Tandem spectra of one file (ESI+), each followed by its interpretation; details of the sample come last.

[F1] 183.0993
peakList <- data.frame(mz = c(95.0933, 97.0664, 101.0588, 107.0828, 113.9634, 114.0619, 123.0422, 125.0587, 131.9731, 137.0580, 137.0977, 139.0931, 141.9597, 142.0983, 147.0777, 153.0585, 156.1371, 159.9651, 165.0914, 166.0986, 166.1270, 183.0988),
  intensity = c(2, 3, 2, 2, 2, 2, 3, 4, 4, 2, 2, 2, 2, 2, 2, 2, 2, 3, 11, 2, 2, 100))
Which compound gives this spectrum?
Best ion formula, uncertain: C6H11N6O+. A better scan would help confirm this. tR 95 s.

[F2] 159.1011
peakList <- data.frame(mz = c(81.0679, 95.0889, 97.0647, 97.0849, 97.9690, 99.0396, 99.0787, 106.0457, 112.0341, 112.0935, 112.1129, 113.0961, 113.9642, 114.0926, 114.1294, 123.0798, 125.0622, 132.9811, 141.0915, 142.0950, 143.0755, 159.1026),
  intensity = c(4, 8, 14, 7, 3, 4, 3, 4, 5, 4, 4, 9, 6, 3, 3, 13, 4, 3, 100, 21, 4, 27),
  annotation = c(NA, NA, "C6H9O+ (loss of C2H6O2)", NA, NA, NA, NA, NA, NA, NA, NA, "C7H13O+ (loss of CH2O2)", NA, NA, NA, "C8H11O+ (loss of 2 H2O)", NA, NA, "C8H13O2+ (loss of H2O)", NA, NA, "C8H15O3+ precursor"))
What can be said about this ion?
Ion C8H15O3+, likely [M+H]+ of C8H14O3; structure open. A better scan would help confirm this. tR 100 s.

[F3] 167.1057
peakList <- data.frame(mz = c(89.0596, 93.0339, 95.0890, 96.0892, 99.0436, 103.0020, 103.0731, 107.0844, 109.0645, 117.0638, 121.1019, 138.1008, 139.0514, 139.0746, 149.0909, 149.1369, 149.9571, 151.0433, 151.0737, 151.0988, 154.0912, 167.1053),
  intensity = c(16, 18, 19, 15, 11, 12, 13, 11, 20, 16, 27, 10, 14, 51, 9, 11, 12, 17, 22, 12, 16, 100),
  annotation = c(NA, "C6H5O+ (loss of C4H10O)", NA, NA, "C5H7O2+ (loss of C5H8)", NA, NA, "C8H11+ (loss of C2H4O2)", "C7H9O+ (loss of C3H6O)", NA, "C9H13+ (loss of CH2O2)", NA, NA, "C8H11O2+ (loss of C2H4)", NA, NA, NA, NA, "C9H11O2+ (loss of CH4)", NA, NA, "C10H15O2+ precursor"))
Identity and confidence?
Ion C10H15O2+, likely [M+H]+ of C10H14O2; structure open. tR 106 s.
Ranked candidates for C10H14O2 [M+H]+: 13% Nepetalactone, CC1=COC(=O)C2C(C)CCC12; 4% 6-Oxocamphor, CC12C(=O)CC(CC1=O)C2(C)C; 3% 2-acetyl-2-methyl-4-methylidenecyclohexan-1-one, C=C1CCC(=O)C(C)(C(C)=O)C1; 80% not listed

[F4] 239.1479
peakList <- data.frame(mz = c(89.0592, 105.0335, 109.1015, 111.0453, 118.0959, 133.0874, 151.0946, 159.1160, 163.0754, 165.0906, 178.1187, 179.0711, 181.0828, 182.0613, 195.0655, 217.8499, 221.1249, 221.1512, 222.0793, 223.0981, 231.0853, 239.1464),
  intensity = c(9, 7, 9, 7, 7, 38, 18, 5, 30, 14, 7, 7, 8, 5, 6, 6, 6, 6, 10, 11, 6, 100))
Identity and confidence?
Best ion formula, uncertain: C10H23O6+. A better scan would help confirm this. tR 108 s.

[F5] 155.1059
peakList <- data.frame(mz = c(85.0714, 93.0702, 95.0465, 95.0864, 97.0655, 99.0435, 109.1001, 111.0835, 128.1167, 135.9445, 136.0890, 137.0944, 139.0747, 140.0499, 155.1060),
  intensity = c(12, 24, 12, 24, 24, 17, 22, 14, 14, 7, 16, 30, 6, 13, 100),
  annotation = c(NA, "C7H9+ (loss of C2H6O2)", NA, "C7H11+ (loss of C2H4O2)", "C6H9O+ (loss of C3H6O)", "C5H7O2+ (loss of C4H8)", "C8H13+ (loss of CH2O2)", NA, NA, NA, "C9H12O+•", NA, "C8H11O2+ (loss of CH4)", NA, "C9H15O2+ precursor"))
What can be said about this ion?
Ion C9H15O2+, likely [M+H]+ of C9H14O2; structure open. tR 112 s.
Ranked candidates for C9H14O2 [M+H]+: 34% 5-pentyl-3H-furan-2-one, CCCCCC1=CCC(=O)O1; 3% 2-nonen-4-olide, CCCCCC1C=CC(=O)O1; 63% not listed

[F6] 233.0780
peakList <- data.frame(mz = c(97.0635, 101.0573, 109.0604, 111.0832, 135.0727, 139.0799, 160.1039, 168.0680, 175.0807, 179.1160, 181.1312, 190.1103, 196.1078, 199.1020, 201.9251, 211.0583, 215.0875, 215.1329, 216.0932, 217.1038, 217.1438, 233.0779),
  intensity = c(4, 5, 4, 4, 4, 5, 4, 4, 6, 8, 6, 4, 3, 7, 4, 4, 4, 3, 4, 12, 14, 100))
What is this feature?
Best ion formula, uncertain: C11H14NaO4+. Another ion of the same compound would help confirm this. tR 109 s.

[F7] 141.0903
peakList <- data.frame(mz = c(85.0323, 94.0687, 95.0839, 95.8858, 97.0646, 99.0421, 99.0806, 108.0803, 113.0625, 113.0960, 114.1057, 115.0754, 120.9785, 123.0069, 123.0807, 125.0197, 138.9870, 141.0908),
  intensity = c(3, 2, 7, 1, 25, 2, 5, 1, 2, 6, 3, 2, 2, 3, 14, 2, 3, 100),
  annotation = c(NA, NA, NA, NA, "C6H9O+ (loss of C2H4O)", NA, "C6H11O+ (loss of C2H2O)", NA, NA, "C7H13O+ (loss of CO)", NA, "C6H11O2+ (loss of C2H2)", NA, NA, "C8H11O+ (loss of H2O)", NA, NA, "C8H13O2+ precursor"))
What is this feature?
Ion formula C8H13O2+; adduct and structure open. A better scan would help confirm this. tR 102 s.
Ranked candidates: 20% 3-(oxan-2-yl)propanoic acid, O=C(O)CCC1CCCCO1 as [M+H-H2O]+; 9% Dimedone, CC1(C)CC(=O)CC(=O)C1 as [M+H]+; 6% 5-(1-hydroxy-2-methylpropyl)oxolan-2-one, CC(C)C(O)C1CCC(=O)O1 as [M+H-H2O]+; 65% not listed

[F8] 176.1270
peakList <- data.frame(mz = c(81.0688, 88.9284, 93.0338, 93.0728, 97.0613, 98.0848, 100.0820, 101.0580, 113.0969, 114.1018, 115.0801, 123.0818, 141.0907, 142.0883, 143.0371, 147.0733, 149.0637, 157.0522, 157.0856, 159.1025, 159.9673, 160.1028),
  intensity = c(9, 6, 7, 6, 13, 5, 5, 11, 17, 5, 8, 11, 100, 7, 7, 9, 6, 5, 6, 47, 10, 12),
  annotation = c("C6H9+ (loss of C2H9NO3)", NA, "C6H5O+ (loss of C2H13NO2)", NA, NA, NA, NA, NA, "C7H13O+ (loss of CH5NO2)", NA, NA, NA, "C8H13O2+ (loss of H2O + NH3)", NA, NA, NA, NA, NA, NA, NA, NA, NA))
What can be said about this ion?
Ion C8H18NO3+, likely [M+NH4]+ of C8H14O3; structure open. A better scan would help confirm this. tR 99 s.

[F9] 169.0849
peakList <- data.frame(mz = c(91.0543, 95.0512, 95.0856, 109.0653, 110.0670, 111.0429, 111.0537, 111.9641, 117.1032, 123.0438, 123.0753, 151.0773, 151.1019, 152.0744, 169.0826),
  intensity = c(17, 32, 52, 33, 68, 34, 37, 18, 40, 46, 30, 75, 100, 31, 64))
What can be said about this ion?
Best ion formula, uncertain: C9H13O3+. tR 87 s.

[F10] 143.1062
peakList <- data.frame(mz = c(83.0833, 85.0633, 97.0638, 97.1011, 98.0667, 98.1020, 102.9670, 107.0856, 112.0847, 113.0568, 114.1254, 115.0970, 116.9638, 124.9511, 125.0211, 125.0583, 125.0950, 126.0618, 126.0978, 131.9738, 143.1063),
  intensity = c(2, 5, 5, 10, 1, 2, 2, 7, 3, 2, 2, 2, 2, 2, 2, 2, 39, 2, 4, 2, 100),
  annotation = c(NA, "C5H9O+ (loss of C3H6O)", "C6H9O+ (loss of C2H6O)", "C7H13+ (loss of CH2O2)", NA, NA, NA, "C8H11+ (loss of 2 H2O)", NA, NA, NA, NA, NA, NA, NA, NA, "C8H13O+ (loss of H2O)", NA, NA, NA, "C8H15O2+ precursor"))
What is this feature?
Ion C8H15O2+, likely [M+H]+ of C8H14O2; structure open. A better scan would help confirm this. tR 96 s.
Ranked candidates for C8H14O2 [M+H]+: 34% CCCC1CCCC(=O)O1; 11% gamma-Octanolactone, CCCCC1CCC(=O)O1; 55% not listed

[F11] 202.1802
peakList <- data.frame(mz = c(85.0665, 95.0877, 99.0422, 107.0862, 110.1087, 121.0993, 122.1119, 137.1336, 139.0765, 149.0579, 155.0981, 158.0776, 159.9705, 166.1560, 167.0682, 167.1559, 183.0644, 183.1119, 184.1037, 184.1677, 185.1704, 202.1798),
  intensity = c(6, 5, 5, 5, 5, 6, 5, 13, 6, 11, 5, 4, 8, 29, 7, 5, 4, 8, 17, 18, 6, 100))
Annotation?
Ion formula C11H24NO2+; adduct and structure open. tR 114 s.

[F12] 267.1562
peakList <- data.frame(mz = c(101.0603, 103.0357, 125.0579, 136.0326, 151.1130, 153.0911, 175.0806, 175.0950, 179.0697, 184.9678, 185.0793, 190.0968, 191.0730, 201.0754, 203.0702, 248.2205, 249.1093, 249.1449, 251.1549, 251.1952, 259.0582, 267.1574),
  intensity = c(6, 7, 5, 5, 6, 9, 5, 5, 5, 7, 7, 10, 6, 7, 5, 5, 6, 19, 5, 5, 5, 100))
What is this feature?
Best ion formula, uncertain: C13H24NaO4+. This spectrum alone may not be enough to confirm it. tR 111 s.

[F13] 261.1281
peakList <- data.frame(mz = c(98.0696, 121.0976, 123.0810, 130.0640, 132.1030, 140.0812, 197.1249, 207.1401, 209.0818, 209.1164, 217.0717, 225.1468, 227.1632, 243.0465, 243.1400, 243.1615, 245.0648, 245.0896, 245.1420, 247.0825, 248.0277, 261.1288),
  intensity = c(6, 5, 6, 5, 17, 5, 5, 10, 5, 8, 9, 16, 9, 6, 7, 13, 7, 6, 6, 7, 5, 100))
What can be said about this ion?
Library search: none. Formula: undetermined. Fragments with one fitting formula: 123.0810 C8H11O+. tR 99 s.

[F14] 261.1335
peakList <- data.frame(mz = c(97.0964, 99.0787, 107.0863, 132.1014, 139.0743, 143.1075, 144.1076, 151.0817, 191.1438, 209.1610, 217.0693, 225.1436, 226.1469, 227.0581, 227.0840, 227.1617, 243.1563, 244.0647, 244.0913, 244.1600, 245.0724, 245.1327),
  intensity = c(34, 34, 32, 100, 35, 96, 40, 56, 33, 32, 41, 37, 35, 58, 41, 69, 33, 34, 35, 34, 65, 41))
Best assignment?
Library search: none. Formula: undetermined. Fragments with one fitting formula: 143.1075 C8H15O2+, 107.0863 C8H11+. tR 87 s.

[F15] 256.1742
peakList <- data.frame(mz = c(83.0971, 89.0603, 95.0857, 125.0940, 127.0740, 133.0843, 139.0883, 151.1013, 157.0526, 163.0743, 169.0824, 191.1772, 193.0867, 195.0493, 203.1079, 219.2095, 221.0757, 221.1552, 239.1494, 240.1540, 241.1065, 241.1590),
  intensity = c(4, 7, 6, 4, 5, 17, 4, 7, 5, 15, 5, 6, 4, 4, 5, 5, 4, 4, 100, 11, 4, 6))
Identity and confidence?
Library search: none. Formula: undetermined. Fragments with one fitting formula: 95.0857 C7H11+. tR 104 s.

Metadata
Organism listed for the study: Homo sapiens
Instrument: maXis
Preparation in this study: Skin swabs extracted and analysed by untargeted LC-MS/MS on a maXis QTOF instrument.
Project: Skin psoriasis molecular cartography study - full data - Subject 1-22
Keywords: Skin, Psoriasis
